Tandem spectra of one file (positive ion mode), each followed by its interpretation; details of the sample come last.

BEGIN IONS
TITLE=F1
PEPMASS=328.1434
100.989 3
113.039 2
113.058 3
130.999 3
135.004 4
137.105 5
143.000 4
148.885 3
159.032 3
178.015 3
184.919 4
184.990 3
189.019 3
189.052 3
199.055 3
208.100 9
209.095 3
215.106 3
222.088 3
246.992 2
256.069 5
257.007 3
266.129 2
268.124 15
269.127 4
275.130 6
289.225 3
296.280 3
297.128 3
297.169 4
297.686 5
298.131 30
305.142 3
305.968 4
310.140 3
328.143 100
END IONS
Neutral losses: C2H4O2 to 268.124. Low-mass fragments fit 113.039 C9H5+. Formula: undetermined. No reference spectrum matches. Eluted at 307 s.

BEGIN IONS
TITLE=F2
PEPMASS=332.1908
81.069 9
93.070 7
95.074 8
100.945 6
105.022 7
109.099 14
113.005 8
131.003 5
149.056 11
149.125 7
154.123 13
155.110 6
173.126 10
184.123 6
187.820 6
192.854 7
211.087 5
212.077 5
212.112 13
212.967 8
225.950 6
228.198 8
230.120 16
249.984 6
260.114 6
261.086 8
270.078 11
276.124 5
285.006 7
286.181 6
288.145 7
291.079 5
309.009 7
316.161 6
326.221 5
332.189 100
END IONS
Low-mass fragments fit 154.123 C9H16NO+, 93.070 C7H9+. Formula: undetermined. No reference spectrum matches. Eluted at 280 s.

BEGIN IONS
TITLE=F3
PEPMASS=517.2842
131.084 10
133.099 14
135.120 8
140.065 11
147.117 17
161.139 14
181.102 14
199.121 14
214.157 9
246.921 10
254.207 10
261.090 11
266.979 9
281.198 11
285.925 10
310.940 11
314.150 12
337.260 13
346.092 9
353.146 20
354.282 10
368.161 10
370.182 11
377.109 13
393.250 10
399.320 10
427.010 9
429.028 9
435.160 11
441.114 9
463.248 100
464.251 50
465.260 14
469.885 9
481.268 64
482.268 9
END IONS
Best ion formula, uncertain: C26H45O8S+. A better scan would help confirm this. Eluted at 281 s.

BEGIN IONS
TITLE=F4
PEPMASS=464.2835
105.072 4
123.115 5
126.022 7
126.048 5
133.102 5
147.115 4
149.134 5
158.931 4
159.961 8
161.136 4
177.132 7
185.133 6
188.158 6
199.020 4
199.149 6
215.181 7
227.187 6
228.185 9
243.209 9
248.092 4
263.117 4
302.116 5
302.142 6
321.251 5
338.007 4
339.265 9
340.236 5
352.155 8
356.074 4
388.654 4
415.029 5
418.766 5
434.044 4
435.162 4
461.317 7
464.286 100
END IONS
Best ion formula, uncertain: C26H42NO4S+. A better scan would help confirm this. Eluted at 287 s.

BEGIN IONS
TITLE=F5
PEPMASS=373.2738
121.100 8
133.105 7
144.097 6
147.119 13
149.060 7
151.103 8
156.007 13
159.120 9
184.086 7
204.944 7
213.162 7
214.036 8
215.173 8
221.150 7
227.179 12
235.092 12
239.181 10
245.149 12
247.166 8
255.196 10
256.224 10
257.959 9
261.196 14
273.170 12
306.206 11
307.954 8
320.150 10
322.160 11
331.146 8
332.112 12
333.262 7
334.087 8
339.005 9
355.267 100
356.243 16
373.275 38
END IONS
Best ion formula, uncertain: C24H37O3+. Eluted at 317 s.

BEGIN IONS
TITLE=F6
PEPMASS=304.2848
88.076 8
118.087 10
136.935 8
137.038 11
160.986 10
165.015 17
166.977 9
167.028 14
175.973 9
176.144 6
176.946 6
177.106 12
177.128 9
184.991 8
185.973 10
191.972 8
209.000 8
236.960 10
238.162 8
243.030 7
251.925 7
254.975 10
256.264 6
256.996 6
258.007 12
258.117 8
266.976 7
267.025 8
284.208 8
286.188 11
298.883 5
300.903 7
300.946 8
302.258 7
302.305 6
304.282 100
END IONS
Low-mass fragments fit 118.087 C5H12NO2+, 88.076 C4H10NO+. Formula: undetermined. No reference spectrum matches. Eluted at 330 s.

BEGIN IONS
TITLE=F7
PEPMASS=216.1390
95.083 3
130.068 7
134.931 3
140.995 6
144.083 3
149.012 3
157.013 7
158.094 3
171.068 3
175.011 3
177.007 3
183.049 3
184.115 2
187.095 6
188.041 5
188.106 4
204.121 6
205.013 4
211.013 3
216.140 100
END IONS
Best ion formula, uncertain: C14H18NO+. A better scan would help confirm this. Eluted at 325 s.

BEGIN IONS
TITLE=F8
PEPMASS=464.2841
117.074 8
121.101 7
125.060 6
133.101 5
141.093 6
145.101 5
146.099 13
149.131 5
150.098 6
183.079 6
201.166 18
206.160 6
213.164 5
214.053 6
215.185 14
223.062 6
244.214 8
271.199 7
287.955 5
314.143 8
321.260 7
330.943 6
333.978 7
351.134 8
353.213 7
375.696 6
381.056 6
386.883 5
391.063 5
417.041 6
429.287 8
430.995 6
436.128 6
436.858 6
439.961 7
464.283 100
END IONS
Best ion formula, uncertain: C26H42NO4S+. A better scan would help confirm this. Eluted at 289 s.

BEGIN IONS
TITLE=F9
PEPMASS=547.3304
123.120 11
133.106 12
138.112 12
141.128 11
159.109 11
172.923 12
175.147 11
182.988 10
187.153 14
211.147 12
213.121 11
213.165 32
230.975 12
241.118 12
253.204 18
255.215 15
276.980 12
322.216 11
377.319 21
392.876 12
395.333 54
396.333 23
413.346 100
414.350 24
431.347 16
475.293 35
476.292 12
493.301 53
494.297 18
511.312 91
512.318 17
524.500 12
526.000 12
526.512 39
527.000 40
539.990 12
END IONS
The ion is C28H51O8S+. Eluted at 322 s.

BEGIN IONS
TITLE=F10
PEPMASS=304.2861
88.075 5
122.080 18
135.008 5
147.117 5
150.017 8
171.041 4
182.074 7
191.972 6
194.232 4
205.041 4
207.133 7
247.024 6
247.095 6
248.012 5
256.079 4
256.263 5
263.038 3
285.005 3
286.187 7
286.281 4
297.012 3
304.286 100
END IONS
Best ion formula, uncertain: C17H38NO3+. A better scan would help confirm this. Eluted at 333 s.

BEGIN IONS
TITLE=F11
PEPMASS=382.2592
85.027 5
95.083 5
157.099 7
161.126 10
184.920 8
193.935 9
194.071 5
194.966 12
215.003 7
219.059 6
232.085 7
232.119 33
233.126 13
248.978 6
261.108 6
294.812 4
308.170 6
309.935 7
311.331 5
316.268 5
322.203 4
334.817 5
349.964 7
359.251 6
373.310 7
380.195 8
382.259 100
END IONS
Best ion formula, uncertain: C21H36NO5+. Eluted at 292 s.

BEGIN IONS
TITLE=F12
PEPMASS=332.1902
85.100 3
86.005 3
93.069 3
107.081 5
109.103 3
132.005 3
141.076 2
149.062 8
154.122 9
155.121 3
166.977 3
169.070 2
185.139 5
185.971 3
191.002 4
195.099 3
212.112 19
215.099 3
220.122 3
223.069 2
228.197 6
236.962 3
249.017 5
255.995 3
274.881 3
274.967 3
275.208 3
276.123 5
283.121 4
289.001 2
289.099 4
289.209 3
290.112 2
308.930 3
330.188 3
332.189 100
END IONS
Low-mass fragments fit 107.081 C3H11N2O2+, 93.069 C7H9+. Formula: undetermined. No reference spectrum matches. Eluted at 281 s.

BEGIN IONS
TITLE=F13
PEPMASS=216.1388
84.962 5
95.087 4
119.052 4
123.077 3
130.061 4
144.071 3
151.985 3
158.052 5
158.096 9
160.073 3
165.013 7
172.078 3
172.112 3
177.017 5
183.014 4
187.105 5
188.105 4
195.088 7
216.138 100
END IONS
Best ion formula, uncertain: C14H18NO+. A better scan would help confirm this. Eluted at 323 s.

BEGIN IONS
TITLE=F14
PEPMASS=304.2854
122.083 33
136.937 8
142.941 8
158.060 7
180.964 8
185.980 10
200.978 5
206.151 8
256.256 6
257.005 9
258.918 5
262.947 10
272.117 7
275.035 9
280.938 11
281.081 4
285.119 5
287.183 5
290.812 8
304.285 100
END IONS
Best ion formula, uncertain: C17H38NO3+. A better scan would help confirm this. Eluted at 332 s.

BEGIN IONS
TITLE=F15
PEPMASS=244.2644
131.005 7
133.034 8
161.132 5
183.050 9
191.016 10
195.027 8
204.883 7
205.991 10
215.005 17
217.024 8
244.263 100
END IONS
Best ion formula, uncertain: C15H34NO+. A better scan would help confirm this. Eluted at 329 s.

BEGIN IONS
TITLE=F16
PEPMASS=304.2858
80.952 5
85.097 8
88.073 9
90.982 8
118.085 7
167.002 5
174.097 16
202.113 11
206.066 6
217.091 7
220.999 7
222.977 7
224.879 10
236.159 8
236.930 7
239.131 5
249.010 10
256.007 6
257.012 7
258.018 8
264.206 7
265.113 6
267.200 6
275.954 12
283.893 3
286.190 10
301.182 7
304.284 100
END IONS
Best ion formula, uncertain: C17H38NO3+. A better scan would help confirm this. Eluted at 331 s.

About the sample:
Organism: Mus musculus
MS platform: maXis
Study design: Metabolomics of a mouse model of autism induced by maternal immune stimulation (poly I:C) in pregnant mice, with offspring or dams carrying or not Streptococcus colonization. Many tissues and biofluids (feces, brain, liver, placenta, intestine, serum, urine) were sampled.
This injection: material: fetal intestine; treatment: poly I:C, no Streptococcus
Study: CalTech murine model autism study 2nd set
